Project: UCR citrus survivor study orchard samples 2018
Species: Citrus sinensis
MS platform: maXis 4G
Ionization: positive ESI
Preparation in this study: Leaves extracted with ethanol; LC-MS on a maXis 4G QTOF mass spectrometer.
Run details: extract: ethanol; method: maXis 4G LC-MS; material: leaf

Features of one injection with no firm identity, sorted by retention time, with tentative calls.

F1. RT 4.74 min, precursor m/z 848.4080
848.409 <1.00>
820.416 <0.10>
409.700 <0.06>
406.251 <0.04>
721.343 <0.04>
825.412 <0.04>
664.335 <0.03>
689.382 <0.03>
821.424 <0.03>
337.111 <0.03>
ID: No confident formula. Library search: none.

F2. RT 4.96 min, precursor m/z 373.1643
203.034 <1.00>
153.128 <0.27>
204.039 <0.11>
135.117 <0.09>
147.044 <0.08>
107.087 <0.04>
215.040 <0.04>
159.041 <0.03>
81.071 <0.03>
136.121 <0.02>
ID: [M+H]+ of C21H24O6, probably 6',7'-Dihydroxybergamottin, CC(=CCOc1c2ccoc2cc2oc(=O)ccc12)CCC(O)C(C)(C)O. Class: Coumarins and derivatives. Estimated probability 0.72.
Structure candidates for C21H24O6 [M+H]+, most likely first: 6',7'-Dihydroxybergamottin, CC(=CCOc1c2ccoc2cc2oc(=O)ccc12)CCC(O)C(C)(C)O, p=72%; CC(=CCOc1c2occc2cc2ccc(=O)oc12)CCC(O)C(C)(C)O, p=3%; CC(=CCOc1cc(=O)oc2cc3occc3cc12)CCC(O)C(C)(C)O, p=3%; none of these, p=22%
Peak assignments: 203.034: C11H7O4+; 153.128: C10H17O+; 147.044: C9H7O2+; 135.117: C10H15+

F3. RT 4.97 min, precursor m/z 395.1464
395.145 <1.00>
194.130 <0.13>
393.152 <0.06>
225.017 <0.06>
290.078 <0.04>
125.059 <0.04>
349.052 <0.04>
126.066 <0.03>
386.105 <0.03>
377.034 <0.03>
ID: Ion C21H24NaO6+, likely [M+Na]+ of C21H24O6; structure open.

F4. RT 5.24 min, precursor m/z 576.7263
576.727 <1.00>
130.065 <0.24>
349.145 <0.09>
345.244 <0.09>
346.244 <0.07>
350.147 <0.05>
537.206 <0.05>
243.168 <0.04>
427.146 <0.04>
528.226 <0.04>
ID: By mass alone: 130.065 C9H8N+. Often a marker: 130.065 (indole methylene); isomers are possible. No confident formula. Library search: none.

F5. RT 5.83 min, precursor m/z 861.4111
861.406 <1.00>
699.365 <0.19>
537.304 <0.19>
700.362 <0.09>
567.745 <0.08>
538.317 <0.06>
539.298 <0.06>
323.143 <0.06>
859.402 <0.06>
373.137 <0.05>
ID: Best ion formula, uncertain: C39H66NaO19+. A better scan would help confirm this.

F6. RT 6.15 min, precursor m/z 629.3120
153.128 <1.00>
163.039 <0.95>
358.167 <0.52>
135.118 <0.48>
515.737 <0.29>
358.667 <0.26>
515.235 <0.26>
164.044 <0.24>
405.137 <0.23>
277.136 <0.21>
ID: Composition C38H45O8+; not identified further. A better scan would help confirm this.

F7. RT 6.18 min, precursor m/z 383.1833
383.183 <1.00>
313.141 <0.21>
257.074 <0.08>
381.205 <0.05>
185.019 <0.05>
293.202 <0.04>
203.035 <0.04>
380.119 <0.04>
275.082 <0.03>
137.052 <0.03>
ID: Best ion formula, uncertain: C21H28NaO5+.

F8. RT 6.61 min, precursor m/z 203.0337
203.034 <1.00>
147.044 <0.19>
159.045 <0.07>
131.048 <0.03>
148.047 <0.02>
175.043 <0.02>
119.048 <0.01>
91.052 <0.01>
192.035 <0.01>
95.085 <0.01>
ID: Composition C11H7O4+; not identified further. Class: Coumarins and derivatives. A better scan would help confirm this. Estimated probability 0.97.
Peak assignments: 203.034: C11H7O4+ (precursor); 147.044: C9H7O2+ (C2O2 lost); 131.048: C9H7O+ (C2O3 lost)

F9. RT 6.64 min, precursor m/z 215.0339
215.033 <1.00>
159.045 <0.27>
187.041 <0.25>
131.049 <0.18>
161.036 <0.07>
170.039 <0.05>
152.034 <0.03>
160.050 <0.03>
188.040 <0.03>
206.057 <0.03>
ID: Best ion formula, uncertain: C12H7O4+. A better scan would help confirm this.

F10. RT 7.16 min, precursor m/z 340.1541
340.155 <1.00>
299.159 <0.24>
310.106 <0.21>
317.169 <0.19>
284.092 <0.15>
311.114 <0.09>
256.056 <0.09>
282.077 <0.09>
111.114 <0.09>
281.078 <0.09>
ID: Best ion formula, uncertain: C20H22NO4+.

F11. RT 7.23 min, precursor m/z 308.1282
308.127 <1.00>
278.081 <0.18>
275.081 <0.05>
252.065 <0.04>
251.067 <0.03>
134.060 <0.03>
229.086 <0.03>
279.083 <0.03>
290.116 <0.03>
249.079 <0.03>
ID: Best ion formula, uncertain: C19H18NO3+. Estimated probability 0.82.
Peak assignments: 308.127: C19H18NO3+ (precursor); 290.116: C19H16NO2+ (H2O lost); 278.081: C17H12NO3+ (C2H6 lost); 252.065: C15H10NO3+ (C4H8 lost); 229.086: C14H13O3+ (C5H5N lost); 134.060: C8H8NO+

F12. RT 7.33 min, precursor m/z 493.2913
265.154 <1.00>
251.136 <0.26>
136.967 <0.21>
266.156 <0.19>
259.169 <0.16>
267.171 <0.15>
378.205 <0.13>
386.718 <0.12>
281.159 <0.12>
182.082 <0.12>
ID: Best ion formula, uncertain: C26H41N2O7+. Estimated probability 0.63.
Peak assignments: 378.205: C24H28NO3+; 281.159: C12H25O7+; 265.154: C14H21N2O3+; 259.169: C17H23O2+

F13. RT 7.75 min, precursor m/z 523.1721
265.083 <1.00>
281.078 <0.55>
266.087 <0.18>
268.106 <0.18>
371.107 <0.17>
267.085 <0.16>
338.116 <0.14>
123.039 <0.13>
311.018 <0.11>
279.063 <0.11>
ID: No confident formula. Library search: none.

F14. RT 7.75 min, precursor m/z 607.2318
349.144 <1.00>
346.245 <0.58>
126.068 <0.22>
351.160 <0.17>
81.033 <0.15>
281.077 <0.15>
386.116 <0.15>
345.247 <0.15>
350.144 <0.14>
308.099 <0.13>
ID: By mass alone: 81.033 C5H5O+. No confident formula. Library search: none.

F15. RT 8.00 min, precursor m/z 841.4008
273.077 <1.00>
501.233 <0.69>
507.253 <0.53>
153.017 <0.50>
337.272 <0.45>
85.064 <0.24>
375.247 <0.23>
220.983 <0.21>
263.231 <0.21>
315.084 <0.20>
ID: Best ion formula, uncertain: C45H61O15+. A better scan would help confirm this.
